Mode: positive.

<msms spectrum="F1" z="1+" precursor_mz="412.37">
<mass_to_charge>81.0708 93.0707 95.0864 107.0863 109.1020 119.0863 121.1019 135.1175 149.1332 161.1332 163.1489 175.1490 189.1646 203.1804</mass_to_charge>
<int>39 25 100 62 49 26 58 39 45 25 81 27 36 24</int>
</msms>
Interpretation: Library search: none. No confident formula. Small ions: 163.1489 C12H19+, 149.1332 C11H17+, 109.1020 C8H13+, 107.0863 C8H11+, 95.0864 C7H11+. Observed at 422 s.

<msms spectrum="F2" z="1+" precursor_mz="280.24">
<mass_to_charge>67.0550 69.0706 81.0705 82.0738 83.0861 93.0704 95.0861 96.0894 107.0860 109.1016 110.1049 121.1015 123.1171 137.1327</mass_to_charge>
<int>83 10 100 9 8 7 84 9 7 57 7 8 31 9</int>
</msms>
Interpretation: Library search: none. No confident formula. Small ions: 109.1016 C8H13+, 95.0861 C7H11+, 81.0705 C6H9+, 69.0706 C5H9+, 67.0550 C5H7+. Observed at 416 s.

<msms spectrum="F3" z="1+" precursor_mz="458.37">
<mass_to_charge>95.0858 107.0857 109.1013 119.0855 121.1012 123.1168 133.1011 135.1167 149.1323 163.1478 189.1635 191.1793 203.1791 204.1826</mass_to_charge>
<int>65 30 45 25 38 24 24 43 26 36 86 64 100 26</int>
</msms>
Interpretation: Ion formula probably C30H49O3+. The selected precursor is its M+1 isotope peak. Observed at 411 s.

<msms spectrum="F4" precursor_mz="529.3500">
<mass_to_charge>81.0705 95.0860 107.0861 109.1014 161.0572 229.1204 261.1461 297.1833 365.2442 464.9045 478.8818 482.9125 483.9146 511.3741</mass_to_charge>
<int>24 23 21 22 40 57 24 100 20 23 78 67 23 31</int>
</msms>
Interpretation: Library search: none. No confident formula. Small ions: 109.1014 C8H13+, 107.0861 C8H11+, 95.0860 C7H11+, 81.0705 C6H9+. Observed at 419 s.

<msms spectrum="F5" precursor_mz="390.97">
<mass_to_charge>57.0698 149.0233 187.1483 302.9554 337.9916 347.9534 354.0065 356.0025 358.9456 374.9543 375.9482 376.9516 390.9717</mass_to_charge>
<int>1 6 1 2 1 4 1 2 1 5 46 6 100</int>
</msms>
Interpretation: Likely inorganic or metal-containing ion. Observed at 417 s.

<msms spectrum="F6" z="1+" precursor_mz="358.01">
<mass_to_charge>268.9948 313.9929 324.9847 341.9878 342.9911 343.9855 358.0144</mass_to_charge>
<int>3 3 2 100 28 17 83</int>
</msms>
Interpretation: Likely inorganic or metal-containing ion. Observed at 413 s.

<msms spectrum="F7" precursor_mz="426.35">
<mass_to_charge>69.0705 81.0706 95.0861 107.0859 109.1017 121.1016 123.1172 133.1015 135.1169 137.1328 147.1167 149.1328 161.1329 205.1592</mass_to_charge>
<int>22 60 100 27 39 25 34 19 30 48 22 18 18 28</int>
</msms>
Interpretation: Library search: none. No confident formula. Small ions: 137.1328 C10H17+, 109.1017 C8H13+, 107.0859 C8H11+, 95.0861 C7H11+, 81.0706 C6H9+. Observed at 420 s.

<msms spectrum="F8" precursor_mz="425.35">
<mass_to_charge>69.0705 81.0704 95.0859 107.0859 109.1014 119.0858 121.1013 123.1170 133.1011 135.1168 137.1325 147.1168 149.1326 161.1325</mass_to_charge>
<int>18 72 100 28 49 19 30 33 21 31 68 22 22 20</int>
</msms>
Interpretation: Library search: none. No confident formula. Small ions: 137.1325 C10H17+, 109.1014 C8H13+, 107.0859 C8H11+, 95.0859 C7H11+, 81.0704 C6H9+. Observed at 420 s.

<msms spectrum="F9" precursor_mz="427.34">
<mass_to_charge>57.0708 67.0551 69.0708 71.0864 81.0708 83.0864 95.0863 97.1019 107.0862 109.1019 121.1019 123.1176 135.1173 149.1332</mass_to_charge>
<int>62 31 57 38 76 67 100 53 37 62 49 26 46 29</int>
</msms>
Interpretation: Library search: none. No confident formula. Small ions: 149.1332 C11H17+, 109.1019 C8H13+, 107.0862 C8H11+, 97.1019 C7H13+, 95.0863 C7H11+. Observed at 421 s.

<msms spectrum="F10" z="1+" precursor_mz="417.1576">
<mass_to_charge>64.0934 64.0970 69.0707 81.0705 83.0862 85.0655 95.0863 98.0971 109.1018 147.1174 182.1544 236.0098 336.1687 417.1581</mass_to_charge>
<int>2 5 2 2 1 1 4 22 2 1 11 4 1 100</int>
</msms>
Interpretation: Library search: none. No confident formula. Small ions: 109.1018 C8H13+, 98.0971 C6H12N+, 95.0863 C7H11+, 81.0705 C6H9+. Observed at 413 s.

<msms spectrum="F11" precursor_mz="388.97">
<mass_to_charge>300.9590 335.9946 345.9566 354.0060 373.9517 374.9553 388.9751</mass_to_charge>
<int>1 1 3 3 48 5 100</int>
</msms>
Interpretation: Likely inorganic or metal-containing ion. Observed at 417 s.

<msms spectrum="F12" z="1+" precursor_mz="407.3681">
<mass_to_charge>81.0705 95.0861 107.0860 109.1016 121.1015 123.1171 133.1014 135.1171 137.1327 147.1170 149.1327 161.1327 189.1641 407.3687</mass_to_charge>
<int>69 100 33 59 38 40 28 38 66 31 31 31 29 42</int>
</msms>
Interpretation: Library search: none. No confident formula. Small ions: 137.1327 C10H17+, 109.1016 C8H13+, 107.0860 C8H11+, 95.0861 C7H11+, 81.0705 C6H9+. Observed at 417 s.

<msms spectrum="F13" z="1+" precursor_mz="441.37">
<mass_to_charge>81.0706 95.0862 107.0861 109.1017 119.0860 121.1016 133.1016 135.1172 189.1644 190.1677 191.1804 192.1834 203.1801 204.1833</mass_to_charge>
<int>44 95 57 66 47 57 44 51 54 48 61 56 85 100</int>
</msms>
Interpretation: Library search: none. No confident formula. Small ions: 119.0860 C9H11+, 109.1017 C8H13+, 107.0861 C8H11+, 95.0862 C7H11+, 81.0706 C6H9+. Observed at 423 s.

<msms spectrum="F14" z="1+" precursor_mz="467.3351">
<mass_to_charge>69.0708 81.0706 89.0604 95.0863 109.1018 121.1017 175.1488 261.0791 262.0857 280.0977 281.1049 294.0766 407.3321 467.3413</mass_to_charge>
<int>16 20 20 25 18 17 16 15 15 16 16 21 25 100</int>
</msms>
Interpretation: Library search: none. No confident formula. Small ions: 109.1018 C8H13+, 95.0863 C7H11+, 89.0604 C4H9O2+, 81.0706 C6H9+. Commonly read as 89.0604 (polyethylene glycol unit), though other structures fit. Observed at 421 s.

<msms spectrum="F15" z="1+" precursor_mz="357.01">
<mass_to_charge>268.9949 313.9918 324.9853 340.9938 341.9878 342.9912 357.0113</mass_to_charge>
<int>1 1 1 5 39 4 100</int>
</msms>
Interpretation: Ion formula probably C16H13Cl2O5+. The selected precursor is its M+2 isotope peak. Observed at 412 s.

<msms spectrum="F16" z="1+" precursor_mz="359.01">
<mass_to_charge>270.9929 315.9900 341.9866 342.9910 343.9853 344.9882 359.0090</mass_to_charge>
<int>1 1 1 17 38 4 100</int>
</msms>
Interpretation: Likely inorganic or metal-containing ion. Observed at 413 s.

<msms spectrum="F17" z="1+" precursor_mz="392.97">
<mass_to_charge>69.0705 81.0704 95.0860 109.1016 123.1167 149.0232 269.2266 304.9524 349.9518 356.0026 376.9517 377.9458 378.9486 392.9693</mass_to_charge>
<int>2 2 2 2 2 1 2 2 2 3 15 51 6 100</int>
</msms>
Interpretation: Likely inorganic or metal-containing ion. Observed at 418 s.

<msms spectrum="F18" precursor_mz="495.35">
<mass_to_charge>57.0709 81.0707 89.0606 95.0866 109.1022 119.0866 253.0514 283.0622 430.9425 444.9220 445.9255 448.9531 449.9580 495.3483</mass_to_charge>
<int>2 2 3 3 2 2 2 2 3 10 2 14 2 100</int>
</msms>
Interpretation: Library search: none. No confident formula. Small ions: 81.0707 C6H9+. Observed at 412 s.

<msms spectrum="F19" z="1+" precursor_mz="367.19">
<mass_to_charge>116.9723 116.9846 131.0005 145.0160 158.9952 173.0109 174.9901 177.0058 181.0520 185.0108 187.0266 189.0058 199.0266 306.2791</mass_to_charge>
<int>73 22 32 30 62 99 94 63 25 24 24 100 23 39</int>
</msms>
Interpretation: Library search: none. No confident formula. Observed at 424 s.

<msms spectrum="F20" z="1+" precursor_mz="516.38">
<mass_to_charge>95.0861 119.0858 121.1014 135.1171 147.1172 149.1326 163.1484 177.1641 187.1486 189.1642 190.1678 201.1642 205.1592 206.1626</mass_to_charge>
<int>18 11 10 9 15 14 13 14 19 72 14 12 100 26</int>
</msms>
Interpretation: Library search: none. No confident formula. Small ions: 163.1484 C12H19+, 149.1326 C11H17+, 119.0858 C9H11+, 95.0861 C7H11+. Observed at 418 s.

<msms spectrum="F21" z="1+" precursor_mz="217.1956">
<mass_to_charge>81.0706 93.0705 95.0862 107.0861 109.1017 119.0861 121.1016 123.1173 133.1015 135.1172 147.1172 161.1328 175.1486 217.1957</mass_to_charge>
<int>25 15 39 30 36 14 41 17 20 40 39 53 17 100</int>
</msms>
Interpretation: Possibly a dimer of the ion at 109.1017. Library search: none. No confident formula. Small ions: 161.1328 C12H17+, 109.1017 C8H13+, 107.0861 C8H11+, 95.0862 C7H11+, 81.0706 C6H9+. Observed at 418 s.

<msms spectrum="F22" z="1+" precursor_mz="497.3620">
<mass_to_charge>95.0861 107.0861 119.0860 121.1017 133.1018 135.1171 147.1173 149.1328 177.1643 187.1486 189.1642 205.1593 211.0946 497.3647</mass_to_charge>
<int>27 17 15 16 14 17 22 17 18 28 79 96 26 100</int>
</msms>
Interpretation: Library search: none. No confident formula. Small ions: 149.1328 C11H17+, 119.0860 C9H11+, 107.0861 C8H11+, 95.0861 C7H11+. Observed at 419 s.

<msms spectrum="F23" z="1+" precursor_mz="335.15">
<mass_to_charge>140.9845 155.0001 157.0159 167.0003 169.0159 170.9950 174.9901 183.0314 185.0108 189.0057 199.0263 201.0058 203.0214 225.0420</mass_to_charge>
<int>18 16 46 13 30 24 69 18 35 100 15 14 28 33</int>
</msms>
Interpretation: Likely nickel adduct ion: NiC16H27N3O+. Observed at 416 s.

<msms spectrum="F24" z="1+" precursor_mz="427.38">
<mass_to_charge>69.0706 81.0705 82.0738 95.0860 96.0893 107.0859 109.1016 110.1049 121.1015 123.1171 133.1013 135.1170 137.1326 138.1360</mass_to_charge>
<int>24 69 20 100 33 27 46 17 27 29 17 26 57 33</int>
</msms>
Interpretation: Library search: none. No confident formula. Small ions: 137.1326 C10H17+, 109.1016 C8H13+, 107.0859 C8H11+, 95.0860 C7H11+, 81.0705 C6H9+. Observed at 418 s.

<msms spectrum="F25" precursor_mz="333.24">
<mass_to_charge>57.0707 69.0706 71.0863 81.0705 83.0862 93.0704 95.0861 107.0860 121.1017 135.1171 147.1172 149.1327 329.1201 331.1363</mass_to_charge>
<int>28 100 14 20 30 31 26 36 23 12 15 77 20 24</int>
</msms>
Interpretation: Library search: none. No confident formula. Small ions: 149.1327 C11H17+, 107.0860 C8H11+, 93.0704 C7H9+, 83.0862 C6H11+, 69.0706 C5H9+. Observed at 417 s.

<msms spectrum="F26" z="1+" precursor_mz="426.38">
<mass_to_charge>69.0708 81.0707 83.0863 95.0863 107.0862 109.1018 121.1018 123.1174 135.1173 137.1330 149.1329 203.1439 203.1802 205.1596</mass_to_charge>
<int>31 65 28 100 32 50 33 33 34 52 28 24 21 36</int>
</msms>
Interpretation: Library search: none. No confident formula. Small ions: 137.1330 C10H17+, 109.1018 C8H13+, 107.0862 C8H11+, 95.0863 C7H11+, 81.0707 C6H9+. Observed at 421 s.

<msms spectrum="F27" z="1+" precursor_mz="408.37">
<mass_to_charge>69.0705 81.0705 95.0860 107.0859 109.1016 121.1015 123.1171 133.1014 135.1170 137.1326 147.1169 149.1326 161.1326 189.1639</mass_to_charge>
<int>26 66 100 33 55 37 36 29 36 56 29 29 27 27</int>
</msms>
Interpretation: Ion formula probably C30H47+. The selected precursor is its M+1 isotope peak. Observed at 418 s.

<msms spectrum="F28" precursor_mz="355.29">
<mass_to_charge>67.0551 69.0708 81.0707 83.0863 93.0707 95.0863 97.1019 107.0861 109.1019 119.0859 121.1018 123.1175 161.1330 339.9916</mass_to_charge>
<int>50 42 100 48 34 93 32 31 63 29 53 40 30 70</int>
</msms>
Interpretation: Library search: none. No confident formula. Small ions: 109.1019 C8H13+, 97.1019 C7H13+, 95.0863 C7H11+, 93.0707 C7H9+, 83.0863 C6H11+. Observed at 421 s.

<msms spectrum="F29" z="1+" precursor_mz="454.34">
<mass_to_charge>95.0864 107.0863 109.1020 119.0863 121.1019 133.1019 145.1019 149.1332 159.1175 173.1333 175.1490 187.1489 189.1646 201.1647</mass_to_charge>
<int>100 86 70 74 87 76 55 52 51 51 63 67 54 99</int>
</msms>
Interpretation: Tentatively CC(C)=C1CCC2(C)C1CCC1(C)C2C(=O)C=C2C3CC(C)(C(=O)O)CCC3(C)CCC21C or a related isomer (C30H44O3, [M+H]+). Likely class: Prenol lipids. The selected precursor is its M+1 isotope peak. Observed at 422 s.

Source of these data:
Organism: Euphorbiaceae
Mass spectrometer: Q-Exactive Plus
Preparation in this study: Crude EtOAc extracts of plant material; Q-Exactive Plus, data-dependent MS2, positive ionisation mode.
Setting: New Caledonia
Material: plant crude extract
Extract: ethyl acetate
Method: Q-Exactive Plus, ddMS2, positive mode
Dataset: New Caledonian Euphorbiaceae part1
MassIVE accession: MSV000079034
